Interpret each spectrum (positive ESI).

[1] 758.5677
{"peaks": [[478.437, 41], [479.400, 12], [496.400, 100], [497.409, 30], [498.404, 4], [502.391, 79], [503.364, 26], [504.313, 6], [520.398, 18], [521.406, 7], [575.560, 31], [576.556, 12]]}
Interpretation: Tentatively the lipid PC 34:2 (C42H80NO8P, [M+H]+). A better scan would help confirm this. Retention 13.3 min.
Assigned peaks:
- 520.398 = C31H54NO5+
- 504.313 = C25H47NO7P+
- 497.409 = C30H58O3P+
- 496.400 = C29H54NO5+
- 478.437 = C27H61NO3P+

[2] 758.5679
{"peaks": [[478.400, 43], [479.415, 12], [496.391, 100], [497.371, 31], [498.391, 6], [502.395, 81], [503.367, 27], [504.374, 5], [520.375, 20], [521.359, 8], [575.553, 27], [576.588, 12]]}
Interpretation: Tentatively the lipid PC 34:2 (C42H80NO8P, [M+H]+). A better scan would help confirm this. Retention 13.3 min.
Assigned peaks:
- 575.553 = C35H76O3P+
- 521.359 = C27H54O7P+
- 520.375 = C27H55NO6P+
- 498.391 = C25H57NO6P+
- 496.391 = C29H55NO3P+
- 478.400 = C26H57NO4P+

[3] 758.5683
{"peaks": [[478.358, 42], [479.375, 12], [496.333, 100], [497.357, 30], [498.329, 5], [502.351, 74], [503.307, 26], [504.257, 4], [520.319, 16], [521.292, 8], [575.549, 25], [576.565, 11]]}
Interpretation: Tentative composition C42H81NO8P+. A better scan would help confirm this. Retention 13.3 min.
Assigned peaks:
- 575.549 = C35H76O3P+
- 502.351 = C23H53NO8P+
- 497.357 = C25H54O7P+
- 479.375 = C29H51O5+

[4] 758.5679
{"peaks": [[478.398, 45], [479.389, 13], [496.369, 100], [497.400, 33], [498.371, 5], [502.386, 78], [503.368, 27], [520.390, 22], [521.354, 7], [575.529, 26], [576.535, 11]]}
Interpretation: Composition C42H81NO8P+; not identified further. A better scan would help confirm this. Retention 13.4 min.
Assigned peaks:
- 576.535 = C37H70NO3+
- 478.398 = C26H57NO4P+

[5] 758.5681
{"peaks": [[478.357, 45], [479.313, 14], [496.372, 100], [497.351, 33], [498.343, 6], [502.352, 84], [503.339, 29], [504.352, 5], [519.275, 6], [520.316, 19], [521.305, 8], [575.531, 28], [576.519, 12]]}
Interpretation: Composition C42H81NO8P+; not identified further. A better scan would help confirm this. Retention 13.4 min.
Assigned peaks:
- 502.352 = C23H53NO8P+
- 496.372 = C25H55NO6P+
- 479.313 = C24H48O7P+

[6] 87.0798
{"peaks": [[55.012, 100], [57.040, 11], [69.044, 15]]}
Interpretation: Composition C5H11O+; not identified further. A better scan would help confirm this. Some main peaks are unassigned, so the spectrum may be mixed. Retention 13.4 min.

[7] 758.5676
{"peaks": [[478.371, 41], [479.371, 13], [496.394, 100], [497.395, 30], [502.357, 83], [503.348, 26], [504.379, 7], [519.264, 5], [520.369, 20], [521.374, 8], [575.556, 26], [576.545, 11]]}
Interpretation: Tentatively the lipid PC 34:2 (C42H80NO8P, [M+H]+). A better scan would help confirm this. Retention 13.4 min.
Assigned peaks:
- 575.556 = C35H76O3P+
- 504.379 = C27H55NO5P+
- 503.348 = C27H52O6P+
- 496.394 = C29H55NO3P+
- 479.371 = C29H51O5+

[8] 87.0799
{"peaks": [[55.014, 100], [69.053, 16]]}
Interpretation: Composition C5H11O+; not identified further. A better scan would help confirm this. Some main peaks are unassigned, so the spectrum may be mixed. Retention 13.4 min.

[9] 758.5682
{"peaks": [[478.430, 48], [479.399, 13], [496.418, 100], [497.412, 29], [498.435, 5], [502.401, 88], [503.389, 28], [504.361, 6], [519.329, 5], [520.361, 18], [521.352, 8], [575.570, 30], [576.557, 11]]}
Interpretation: Tentative composition C42H81NO8P+. A better scan would help confirm this. Retention 13.4 min.
Assigned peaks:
- 503.389 = C28H56O5P+
- 502.401 = C28H57NO4P+
- 497.412 = C30H58O3P+

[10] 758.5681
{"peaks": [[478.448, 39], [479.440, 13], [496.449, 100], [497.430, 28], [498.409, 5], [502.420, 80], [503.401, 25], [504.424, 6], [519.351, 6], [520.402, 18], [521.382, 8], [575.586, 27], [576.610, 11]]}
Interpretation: Tentative composition C42H81NO8P+. A better scan would help confirm this. Retention 13.4 min.

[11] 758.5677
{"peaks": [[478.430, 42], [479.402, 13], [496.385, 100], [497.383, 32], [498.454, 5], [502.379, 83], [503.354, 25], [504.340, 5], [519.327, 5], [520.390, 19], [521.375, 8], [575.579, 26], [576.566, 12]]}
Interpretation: Tentative composition C42H81NO8P+. A better scan would help confirm this. Retention 13.4 min.
Assigned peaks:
- 575.579 = C39H75O2+
- 504.340 = C26H51NO6P+
- 498.454 = C30H60NO4+

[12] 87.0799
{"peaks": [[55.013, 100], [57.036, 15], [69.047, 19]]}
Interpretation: Tentative composition C5H11O+. A better scan would help confirm this. Some main peaks are unassigned, so the spectrum may be mixed. Retention 13.5 min.

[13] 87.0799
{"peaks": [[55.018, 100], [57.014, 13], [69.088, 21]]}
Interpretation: Tentative composition C5H11O+. A better scan would help confirm this. Some main peaks are unassigned, so the spectrum may be mixed. Retention 13.5 min.

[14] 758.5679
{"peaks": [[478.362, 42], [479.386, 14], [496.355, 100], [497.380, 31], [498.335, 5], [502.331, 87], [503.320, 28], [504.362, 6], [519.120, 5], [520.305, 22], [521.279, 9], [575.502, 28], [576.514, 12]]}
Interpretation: Tentative composition C42H81NO8P+. A better scan would help confirm this. Retention 13.5 min.
Assigned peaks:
- 575.502 = C37H67O4+
- 520.305 = C25H47NO8P+
- 502.331 = C26H49NO6P+
- 498.335 = C27H49NO5P+
- 496.355 = C28H51NO4P+
- 479.386 = C26H56O5P+
- 478.362 = C25H53NO5P+

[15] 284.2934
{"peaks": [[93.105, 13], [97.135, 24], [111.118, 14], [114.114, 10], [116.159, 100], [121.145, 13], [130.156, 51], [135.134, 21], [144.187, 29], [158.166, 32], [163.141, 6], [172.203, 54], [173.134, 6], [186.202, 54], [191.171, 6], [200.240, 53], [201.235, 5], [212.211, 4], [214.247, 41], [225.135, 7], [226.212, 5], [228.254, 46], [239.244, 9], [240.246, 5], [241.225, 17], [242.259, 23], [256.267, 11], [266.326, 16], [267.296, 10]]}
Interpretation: Tentative composition C18H38NO+. A better scan would help confirm this. Some main peaks are unassigned, so the spectrum may be mixed. Retention 13.5 min.

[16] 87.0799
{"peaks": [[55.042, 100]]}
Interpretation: Tentative composition C5H11O+. A better scan would help confirm this. Some main peaks are unassigned, so the spectrum may be mixed. Retention 13.5 min.

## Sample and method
Instrument: LTQ Orbitrap Velos (Thermo Scientific)
Run type: pooled QC
Study: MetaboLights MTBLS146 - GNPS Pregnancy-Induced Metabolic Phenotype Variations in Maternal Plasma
Keywords: Homo sapiens
MassIVE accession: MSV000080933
